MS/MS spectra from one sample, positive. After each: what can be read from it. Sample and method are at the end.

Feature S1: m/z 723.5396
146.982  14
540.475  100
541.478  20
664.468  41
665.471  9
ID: A weak lead: SM 34:2;O2, C39H77N2O6P, [M+Na]+. It comes off at 16.3 min.
Peak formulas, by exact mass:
  146.982 C2H5NaO4P+
  664.468 C36H68NNaO6P+ (loss of C3H9N)

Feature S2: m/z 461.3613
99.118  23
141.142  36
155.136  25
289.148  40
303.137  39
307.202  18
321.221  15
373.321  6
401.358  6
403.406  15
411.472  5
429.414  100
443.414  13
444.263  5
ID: Ion formula probably C29H49O4+. This scan alone may not settle the call. Some main peaks are unassigned, so the spectrum may be mixed. It comes off at 16.4 min.

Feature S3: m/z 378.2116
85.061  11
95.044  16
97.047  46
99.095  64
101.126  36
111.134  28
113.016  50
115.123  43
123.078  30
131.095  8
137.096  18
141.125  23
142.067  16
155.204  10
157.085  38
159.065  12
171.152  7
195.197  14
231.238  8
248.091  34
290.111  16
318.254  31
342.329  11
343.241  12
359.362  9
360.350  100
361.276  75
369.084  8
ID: Small ions: 137.096 C9H13O+, 115.123 C6H15N2+. It comes off at 16.5 min.

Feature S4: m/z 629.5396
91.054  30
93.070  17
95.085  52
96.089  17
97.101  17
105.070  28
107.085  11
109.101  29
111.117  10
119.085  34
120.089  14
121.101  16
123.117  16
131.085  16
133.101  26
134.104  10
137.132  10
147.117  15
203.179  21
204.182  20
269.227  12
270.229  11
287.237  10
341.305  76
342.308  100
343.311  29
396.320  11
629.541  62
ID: Ion formula probably C41H71O4+. Likely class: Glycerolipids. What was isolated is the M+2 isotope of that ion. It comes off at 17.0 min.

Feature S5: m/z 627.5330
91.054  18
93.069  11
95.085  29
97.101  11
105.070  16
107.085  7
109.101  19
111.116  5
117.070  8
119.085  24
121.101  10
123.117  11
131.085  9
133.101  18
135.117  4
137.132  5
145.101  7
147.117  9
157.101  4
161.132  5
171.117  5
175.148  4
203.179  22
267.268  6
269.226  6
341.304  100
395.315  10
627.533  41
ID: Ion formula probably C41H71O4+. It comes off at 17.0 min.
Peak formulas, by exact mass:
  91.054 C7H7+
  93.069 C7H9+
  95.085 C7H11+
  97.101 C7H13+
  105.070 C8H9+
  107.085 C8H11+
  109.101 C8H13+
  111.116 C8H15+
  117.070 C9H9+
  119.085 C9H11+
  121.101 C9H13+
  123.117 C9H15+
  131.085 C10H11+
  133.101 C10H13+
  135.117 C10H15+
  137.132 C10H17+
  145.101 C11H13+
  147.117 C11H15+
  157.101 C12H13+
  161.132 C12H17+
  171.117 C13H15+
  175.148 C13H19+
  203.179 C15H23+
  267.268 C18H35O+
  269.226 C20H29+
  341.304 C21H41O3+
  395.315 C24H43O4+
  627.533 precursor

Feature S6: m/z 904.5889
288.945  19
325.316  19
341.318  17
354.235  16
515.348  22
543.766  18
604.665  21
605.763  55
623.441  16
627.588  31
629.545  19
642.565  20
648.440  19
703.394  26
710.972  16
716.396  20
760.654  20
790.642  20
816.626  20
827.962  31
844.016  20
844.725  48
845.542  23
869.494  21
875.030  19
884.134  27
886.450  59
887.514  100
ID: Ion formula probably C47H87NO13P+. Some main peaks are unassigned, so the spectrum may be mixed. It comes off at 17.1 min.

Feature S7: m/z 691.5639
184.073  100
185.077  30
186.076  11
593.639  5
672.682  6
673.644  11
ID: Reads as inorganic or metal-containing ion. This scan alone may not settle the call. It comes off at 17.2 min.

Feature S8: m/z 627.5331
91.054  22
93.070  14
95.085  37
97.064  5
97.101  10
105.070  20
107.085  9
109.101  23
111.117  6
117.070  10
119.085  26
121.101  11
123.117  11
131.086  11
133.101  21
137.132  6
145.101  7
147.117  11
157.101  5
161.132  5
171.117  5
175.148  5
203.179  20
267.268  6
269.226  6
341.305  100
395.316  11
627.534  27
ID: Ion formula probably C41H71O4+. It comes off at 17.2 min.
Peak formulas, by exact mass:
  91.054 C7H7+
  93.070 C7H9+
  95.085 C7H11+
  97.064 C6H9O+
  97.101 C7H13+
  105.070 C8H9+
  107.085 C8H11+
  109.101 C8H13+
  111.117 C8H15+
  117.070 C9H9+
  119.085 C9H11+
  121.101 C9H13+
  123.117 C9H15+
  131.086 C10H11+
  133.101 C10H13+
  137.132 C10H17+
  145.101 C11H13+
  147.117 C11H15+
  157.101 C12H13+
  161.132 C12H17+
  171.117 C13H15+
  175.148 C13H19+
  203.179 C15H23+
  267.268 C18H35O+
  269.226 C20H29+
  341.305 C21H41O3+
  395.316 C24H43O4+
  627.534 precursor

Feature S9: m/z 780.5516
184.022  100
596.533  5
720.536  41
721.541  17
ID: Ion formula probably C44H79NO8P+. This scan alone may not settle the call. It comes off at 17.3 min.

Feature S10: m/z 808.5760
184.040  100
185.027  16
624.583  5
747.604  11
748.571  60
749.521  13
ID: Ion formula probably C46H81NO8P+. What was isolated is the M+2 isotope of that ion. It comes off at 17.7 min.

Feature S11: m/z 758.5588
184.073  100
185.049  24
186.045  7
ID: Tentative formulas, best first: C42H82NO6P2+ (score 0.44, explains 100%). It comes off at 17.8 min.

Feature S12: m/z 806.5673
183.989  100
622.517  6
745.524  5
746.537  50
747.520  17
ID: Composition C46H81NO8P+; not identified further. This scan alone may not settle the call. It comes off at 17.9 min.

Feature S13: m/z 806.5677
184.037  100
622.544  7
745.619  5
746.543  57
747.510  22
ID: Ion C46H81NO8P+, likely [M+H]+ of C46H80NO8P; structure open. Likely class: Glycerophospholipids. It comes off at 18.1 min.
Peak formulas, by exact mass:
  184.037 C4H11NO5P+

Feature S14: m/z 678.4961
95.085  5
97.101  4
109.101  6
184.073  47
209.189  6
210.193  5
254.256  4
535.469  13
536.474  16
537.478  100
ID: Ion formula probably C36H71NO8P+. What was isolated is the M+2 isotope of that ion. It comes off at 18.1 min.

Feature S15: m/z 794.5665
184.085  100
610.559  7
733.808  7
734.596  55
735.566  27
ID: Ion formula probably C45H81NO8P+. This scan alone may not settle the call. It comes off at 18.2 min.
Peak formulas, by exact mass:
  735.566 C44H80O6P+ (loss of CHNO2)

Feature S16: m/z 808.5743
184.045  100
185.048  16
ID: Ion formula probably C46H81NO8P+. What was isolated is the M+2 isotope of that ion. It comes off at 18.3 min.

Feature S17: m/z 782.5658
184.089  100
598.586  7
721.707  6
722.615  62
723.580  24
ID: Ion formula probably C44H81NO8P+. This scan alone may not settle the call. It comes off at 18.9 min.

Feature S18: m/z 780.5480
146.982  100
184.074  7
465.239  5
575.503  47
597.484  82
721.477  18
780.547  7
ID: Ion C42H80NNaO8P+, likely [M+Na]+ of C42H80NO8P; structure open. Likely class: Glycerophospholipids. It comes off at 19.1 min.
Peak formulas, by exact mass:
  146.982 C2H5NaO4P+
  575.503 C37H67O4+
  721.477 C39H71NaO8P+ (loss of C3H9N)
  780.547 precursor

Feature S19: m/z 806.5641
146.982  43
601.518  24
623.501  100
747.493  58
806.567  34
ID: Likely the lipid PC 36:3 (C44H82NO8P, [M+Na]+). It comes off at 19.6 min.
Peak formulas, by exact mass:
  146.982 C2H5NaO4P+
  601.518 C39H69O4+
  747.493 C41H73NaO8P+ (loss of C3H9N)
  806.567 precursor

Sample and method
Instrument: LTQ Velos ETD
Method: LC-MS/MS lipidomics positive mode
Run type: pooled QC
Data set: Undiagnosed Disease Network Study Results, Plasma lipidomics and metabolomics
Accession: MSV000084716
